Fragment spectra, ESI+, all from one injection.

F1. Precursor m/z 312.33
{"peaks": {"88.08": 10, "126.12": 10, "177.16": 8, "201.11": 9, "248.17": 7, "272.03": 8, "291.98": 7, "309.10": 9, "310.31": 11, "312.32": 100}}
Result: Ion formula probably C20H42NO+. A better scan would help confirm this. Eluted at 9.8 min.

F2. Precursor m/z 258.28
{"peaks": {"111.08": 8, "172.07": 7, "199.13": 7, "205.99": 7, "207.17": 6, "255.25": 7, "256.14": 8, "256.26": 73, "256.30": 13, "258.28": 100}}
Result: Ion formula probably C16H36NO+. Eluted at 9.9 min.

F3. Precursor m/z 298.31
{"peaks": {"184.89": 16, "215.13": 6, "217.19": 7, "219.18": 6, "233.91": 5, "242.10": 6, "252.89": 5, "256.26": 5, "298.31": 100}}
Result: Ion formula probably C19H40NO+. A better scan would help confirm this. Eluted at 10.1 min.

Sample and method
Source: Cyanobacteria
Acquired on: maXis
Preparation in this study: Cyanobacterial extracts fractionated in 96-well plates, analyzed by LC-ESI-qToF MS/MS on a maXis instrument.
Method: LC-ESI-qToF MS/MS, maXis
Project: Cyanobacteria
MassIVE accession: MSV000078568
